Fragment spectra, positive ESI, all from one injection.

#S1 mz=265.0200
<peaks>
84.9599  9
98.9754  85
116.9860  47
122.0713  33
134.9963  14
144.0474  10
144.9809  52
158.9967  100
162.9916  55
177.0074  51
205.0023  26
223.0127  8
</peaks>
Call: Likely calcium adduct ion: CaC5H14O8Na+. Observed at 1.8 min.

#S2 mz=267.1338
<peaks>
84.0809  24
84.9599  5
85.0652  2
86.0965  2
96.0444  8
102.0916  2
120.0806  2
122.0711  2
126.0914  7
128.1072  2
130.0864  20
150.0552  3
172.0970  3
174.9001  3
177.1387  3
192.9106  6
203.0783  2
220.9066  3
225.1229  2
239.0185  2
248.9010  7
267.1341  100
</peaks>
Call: Best ion formula, uncertain: C13H19N2O4+. This scan alone may not settle the call. Observed at 1.5 min.
Assigned peaks: m/z 84.0809 C5H10N+ | m/z 85.0652 C5H9O+ | m/z 86.0965 C5H12N+ | m/z 96.0444 C5H6NO+ | m/z 102.0916 C5H12NO+ | m/z 120.0806 C8H10N+ | m/z 126.0914 C7H12NO+ | m/z 128.1072 C7H14NO+ | m/z 130.0864 C6H12NO2+ | m/z 150.0552 C8H8NO2+ | m/z 172.0970 C8H14NO3+ loss of C5H5NO | m/z 177.1387 C11H17N2+ loss of C2H2O4 | m/z 225.1229 C11H17N2O3+ loss of C2H2O | m/z 267.1341 precursor

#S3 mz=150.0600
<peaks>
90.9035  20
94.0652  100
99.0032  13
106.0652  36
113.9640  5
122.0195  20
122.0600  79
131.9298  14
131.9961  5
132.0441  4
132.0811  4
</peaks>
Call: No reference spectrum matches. No formula scored well. Observed at 1.6 min.

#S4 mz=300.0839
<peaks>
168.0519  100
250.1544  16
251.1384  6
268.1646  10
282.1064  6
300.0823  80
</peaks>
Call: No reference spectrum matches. No formula scored well. Observed at 2.0 min.

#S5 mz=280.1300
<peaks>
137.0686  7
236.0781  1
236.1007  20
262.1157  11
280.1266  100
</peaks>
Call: Best ion formula, uncertain: C11H19N3NaO4+. Observed at 1.4 min.
Assigned peaks: m/z 137.0686 C5H10N2NaO+ | m/z 236.1007 C9H15N3NaO3+ loss of C2H4O | m/z 262.1157 C11H17N3NaO3+ loss of H2O | m/z 280.1266 precursor

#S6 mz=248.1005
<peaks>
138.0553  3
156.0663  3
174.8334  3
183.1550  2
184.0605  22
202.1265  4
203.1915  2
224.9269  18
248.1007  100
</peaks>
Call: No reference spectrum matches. No formula scored well. Low-mass fragments fit 156.0663 C7H10NO3+, 138.0553 C7H8NO2+. Observed at 2.2 min.

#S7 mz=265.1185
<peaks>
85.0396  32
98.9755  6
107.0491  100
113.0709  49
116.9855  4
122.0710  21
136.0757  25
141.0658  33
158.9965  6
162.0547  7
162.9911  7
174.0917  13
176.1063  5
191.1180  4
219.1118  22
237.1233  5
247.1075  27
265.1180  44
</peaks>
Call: [M+H]+ of C13H16N2O4; a weak lead is CC(O)C1NC(=O)C(Cc2ccc(O)cc2)NC1=O or something close to it. Likely class: Carboxylic acids and derivatives. Observed at 2.4 min.
Ranked candidates for C13H16N2O4 [M+H]+: 58% CC(O)C1NC(=O)C(Cc2ccc(O)cc2)NC1=O | 4% O=C1NC(Cc2ccc(O)cc2)C(=O)NC1CCO (in silico) | 38% none of these
Assigned peaks: m/z 85.0396 C3H5N2O+ | m/z 107.0491 C7H7O+ | m/z 113.0709 C5H9N2O+ | m/z 136.0757 C8H10NO+ | m/z 141.0658 C6H9N2O2+ | m/z 162.0547 C9H8NO2+ | m/z 174.0917 C11H12NO+ loss of C2H5NO3 | m/z 176.1063 C11H14NO+ loss of C2H3NO3 | m/z 191.1180 C11H15N2O+ loss of C2H2O3 | m/z 219.1118 C12H15N2O2+ loss of CH2O2 | m/z 237.1233 C12H17N2O3+ loss of CO | m/z 247.1075 C13H15N2O3+ loss of H2O | m/z 265.1180 precursor

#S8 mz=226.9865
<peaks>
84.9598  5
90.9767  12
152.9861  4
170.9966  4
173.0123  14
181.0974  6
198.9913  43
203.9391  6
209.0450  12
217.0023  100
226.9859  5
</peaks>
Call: Likely metal adduct ion. Observed at 1.8 min.

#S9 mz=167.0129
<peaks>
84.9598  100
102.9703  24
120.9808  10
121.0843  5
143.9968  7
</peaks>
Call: Likely inorganic or metal-containing ion. Observed at 2.0 min.

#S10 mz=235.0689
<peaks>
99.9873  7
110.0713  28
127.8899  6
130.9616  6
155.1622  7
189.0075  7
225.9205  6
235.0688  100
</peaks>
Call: Best ion formula, uncertain: C9H12N2NaO4+. This ion alone may not settle the call. Observed at 1.4 min.

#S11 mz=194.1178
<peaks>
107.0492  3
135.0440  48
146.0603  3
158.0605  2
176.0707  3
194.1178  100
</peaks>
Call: [M]+ of C11H16NO2; a weak lead is (4-carboxyphenyl)methyl-trimethylazanium, C[N+](C)(C)Cc1ccc(C(=O)O)cc1 or something close to it. Observed at 2.0 min.
Ranked candidates for C11H16NO2 [M]+: 33% (4-carboxyphenyl)methyl-trimethylazanium, C[N+](C)(C)Cc1ccc(C(=O)O)cc1 | 6% (3-carboxyphenyl)methyl-trimethylazanium, C[N+](C)(C)Cc1cccc(C(=O)O)c1 | 61% none of these
Assigned peaks: m/z 107.0492 C7H7O+ loss of C4H9NO | m/z 135.0440 C8H7O2+ loss of C3H9N | m/z 146.0603 C9H8NO+ loss of C2H8O | m/z 194.1178 precursor

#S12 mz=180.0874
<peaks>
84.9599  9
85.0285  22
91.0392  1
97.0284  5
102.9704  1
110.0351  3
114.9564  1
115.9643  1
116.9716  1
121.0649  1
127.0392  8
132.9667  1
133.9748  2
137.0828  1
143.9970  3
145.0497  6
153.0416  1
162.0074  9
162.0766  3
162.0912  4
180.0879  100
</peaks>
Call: C6H14NO5+; most likely C6H13NO5 as [M+H]+. No structure assigned. Observed at 1.8 min.
Assigned peaks: m/z 85.0285 C4H5O2+ loss of C2H9NO3 | m/z 91.0392 C3H7O3+ loss of C3H7NO2 | m/z 97.0284 C5H5O2+ loss of CH9NO3 | m/z 127.0392 C6H7O3+ loss of 2 H2O + NH3 | m/z 145.0497 C6H9O4+ loss of H2O + NH3 | m/z 162.0766 C6H12NO4+ loss of H2O | m/z 180.0879 precursor

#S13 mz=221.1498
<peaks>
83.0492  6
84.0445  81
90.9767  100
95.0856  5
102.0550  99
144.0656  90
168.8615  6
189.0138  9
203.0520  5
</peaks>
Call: Best ion formula, uncertain: C9H21N2O4+. Observed at 1.4 min.
Assigned peaks: m/z 83.0492 C5H7O+ | m/z 84.0445 C4H6NO+ | m/z 95.0856 C7H11+ | m/z 102.0550 C4H8NO2+ | m/z 144.0656 C6H10NO3+ loss of C3H11NO

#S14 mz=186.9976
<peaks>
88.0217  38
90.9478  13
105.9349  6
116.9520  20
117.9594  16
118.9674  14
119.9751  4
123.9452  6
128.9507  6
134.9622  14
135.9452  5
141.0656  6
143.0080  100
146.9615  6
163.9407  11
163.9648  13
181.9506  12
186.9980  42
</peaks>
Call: Likely inorganic or metal-containing ion. Observed at 1.9 min.

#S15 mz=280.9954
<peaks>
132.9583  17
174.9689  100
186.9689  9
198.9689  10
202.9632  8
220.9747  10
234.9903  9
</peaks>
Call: Likely inorganic or metal-containing ion. Observed at 1.8 min.

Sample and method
Sample origin: Fusarium culmorum
Mass spectrometer: Q-Exactive
Preparation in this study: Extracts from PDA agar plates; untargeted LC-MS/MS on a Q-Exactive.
Medium: PDA agar
Treatment: monoculture
Project: Fusarium - Serratia Interaction
Keywords: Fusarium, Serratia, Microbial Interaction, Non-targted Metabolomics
